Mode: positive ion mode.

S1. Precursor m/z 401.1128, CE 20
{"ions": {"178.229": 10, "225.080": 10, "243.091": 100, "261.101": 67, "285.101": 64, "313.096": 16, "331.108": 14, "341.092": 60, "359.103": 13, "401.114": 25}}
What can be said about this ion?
Mass differences fit C2H2O to 359.103, C2H4O2 to 341.092. Ranked ion formulas (unconfirmed): C15H21N4O7S+ (score 0.35, explains 71%).

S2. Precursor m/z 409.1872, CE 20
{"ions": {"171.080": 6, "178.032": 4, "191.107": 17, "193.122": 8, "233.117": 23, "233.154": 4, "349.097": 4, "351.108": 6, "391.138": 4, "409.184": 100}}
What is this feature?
Mass differences fit C6H8O6 to 233.154. Ranked ion formulas (unconfirmed): C22H25N4O4+ (score 0.14, explains 46%).

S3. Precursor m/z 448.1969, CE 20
{"ions": {"71.086": 3, "90.092": [100, "C4H12NO+"], "183.081": [47, "C13H11O+"], "266.124": 3, "272.093": 4, "272.127": 4, "272.165": [11, "C17H22NO2+"], "448.197": [37, "C23H30NO8+ (precursor)"]}}
Annotation?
Ion formula probably C23H30NO8+.

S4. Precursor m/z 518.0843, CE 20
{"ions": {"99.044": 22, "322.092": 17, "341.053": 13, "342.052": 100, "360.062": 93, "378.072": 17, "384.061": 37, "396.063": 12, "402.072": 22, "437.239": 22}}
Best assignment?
Mass differences fit C6H8O6 to 342.052. Low-mass fragments fit 99.044 C5H7O2+. Ranked ion formulas (unconfirmed): C25H16N3O10+ (score 0.24, explains 82%).

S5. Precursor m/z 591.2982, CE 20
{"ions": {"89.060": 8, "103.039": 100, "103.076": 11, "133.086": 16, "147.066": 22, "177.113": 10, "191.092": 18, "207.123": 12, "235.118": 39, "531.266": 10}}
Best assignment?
Low-mass fragments fit 147.066 C6H11O4+, 133.086 C6H13O3+, 103.076 C5H11O2+, 103.039 C4H7O3+, 89.060 C4H9O2+. Ranked ion formulas (unconfirmed): C23H47N2O15+ (score 0.17, explains 82%).

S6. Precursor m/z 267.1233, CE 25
{"ions": {"137.060": 4, "151.076": [6, "C9H11O2+"], "154.063": 3, "169.086": [5, "C9H13O3+ loss of C5H6O2"], "175.076": [5, "C11H11O2+ loss of C3H8O3"], "197.081": [100, "C10H13O4+ loss of C4H6O"], "207.102": [9, "C12H15O3+ loss of C2H4O2"], "225.128": 8, "235.097": [10, "C13H15O4+ loss of CH4O"], "267.124": [12, "C14H19O5+ (precursor)"]}}
Best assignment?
Ion formula probably C14H19O5+.
Structure candidates for C14H18O5 [M+H]+, most likely first: COC1=C(OC)C(=O)C(CCC(C)C=O)=C(C)C1=O, p=36%; other, p=64%

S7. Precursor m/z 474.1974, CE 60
{"ions": {"85.028": [5, "C4H5O2+"], "107.049": [9, "C7H7O+"], "173.057": 5, "175.112": [8, "C12H15O+"], "191.040": 9, "199.112": [78, "C14H15O+"], "217.122": [100, "C14H17O2+"], "245.117": [36, "C15H17O3+"], "260.104": 6, "450.523": 6}}
Annotation?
Ion C21H32NO11+, likely [M+NH4]+ of C21H28O11; structure open.

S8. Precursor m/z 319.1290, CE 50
{"ions": {"84.045": [13, "C4H6NO+"], "102.055": 4, "130.065": [100, "C9H8N+"], "172.076": [5, "C11H10NO+"]}}
Best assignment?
[M+H]+ of C16H18N2O5; best candidate, uncertain: 2-[3-(1H-indol-3-yl)propanoylamino]pentanedioic acid, O=C(O)CCC(NC(=O)CCc1c[nH]c2ccccc12)C(=O)O. Likely class: Carboxylic acids and derivatives.
Structure candidates for C16H18N2O5 [M+H]+, most likely first: 2-[3-(1H-indol-3-yl)propanoylamino]pentanedioic acid, O=C(O)CCC(NC(=O)CCc1c[nH]c2ccccc12)C(=O)O, p=70%; 2-(3-indol-1-ylpropanoylamino)pentanedioic acid, O=C(O)CCC(NC(=O)CCn1ccc2ccccc21)C(=O)O, p=4%; other, p=26%

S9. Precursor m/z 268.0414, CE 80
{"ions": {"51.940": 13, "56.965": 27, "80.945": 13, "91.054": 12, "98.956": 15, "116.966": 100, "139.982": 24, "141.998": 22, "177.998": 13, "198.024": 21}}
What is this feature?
Not annotated.

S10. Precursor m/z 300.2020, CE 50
{"ions": {"56.965": 7, "84.960": 9, "89.060": [100, "C4H9O2+"], "91.054": [7, "C7H7+"], "95.086": [7, "C7H11+"], "105.070": [9, "C8H9+"], "133.086": [6, "C6H13O3+"], "133.102": [6, "C10H13+"], "178.225": 10, "199.075": 23}}
Best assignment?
[M+NH4]+ of C12H26O7; best candidate, uncertain: Hexaethylene glycol, OCCOCCOCCOCCOCCOCCO.
Structure candidates for C12H26O7 [M+NH4]+, most likely first: Hexaethylene glycol, OCCOCCOCCOCCOCCOCCO, p=56%; other, p=44%

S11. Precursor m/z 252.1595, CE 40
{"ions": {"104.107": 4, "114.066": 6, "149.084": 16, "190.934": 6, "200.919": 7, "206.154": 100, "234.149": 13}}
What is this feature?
Mass differences fit H2O to 234.149, CH2O2 to 206.154. Ranked ion formulas (unconfirmed): C14H22NO3+ (score 0.96, explains 50%). The first would be C14H21NO3 as [M+H]+. If C14H22NO3+: main product ions: 234.149 C14H20NO2+, 206.154 C13H20NO+.

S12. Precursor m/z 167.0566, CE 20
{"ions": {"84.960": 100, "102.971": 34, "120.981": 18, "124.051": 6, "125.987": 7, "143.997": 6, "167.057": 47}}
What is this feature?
Ion C6H7N4O2+, likely [M+H]+ of C6H6N4O2; structure open. Much of the strong signal is not assigned to this ion.

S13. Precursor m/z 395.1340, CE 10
{"ions": {"219.064": 1, "219.102": [17, "C13H15O3+"], "395.134": [100, "C19H23O9+ (precursor)"]}}
Best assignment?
Ion formula probably C19H23O9+.

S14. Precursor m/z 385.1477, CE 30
{"ions": {"141.018": [5, "C6H5O4+"], "149.096": [46, "C10H13O+"], "191.105": 4, "191.144": [7, "C13H19O+"], "199.022": [10, "C6H8NaO6+"], "209.081": [7, "C11H13O4+"], "209.115": [100, "C10H18NaO3+"], "243.055": 8, "362.989": 5, "385.148": [9, "C16H26NaO9+ (precursor)"]}}
Annotation?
Ion formula probably C16H26NaO9+. This scan alone may not settle the call.

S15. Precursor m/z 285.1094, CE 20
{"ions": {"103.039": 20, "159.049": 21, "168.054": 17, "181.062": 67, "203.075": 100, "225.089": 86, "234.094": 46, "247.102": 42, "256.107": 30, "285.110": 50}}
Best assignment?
Mass differences fit C2H4O2 to 225.089. Low-mass fragments fit 103.039 C4H7O3+.

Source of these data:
Organism listed for the study: Homo sapiens
Dataset: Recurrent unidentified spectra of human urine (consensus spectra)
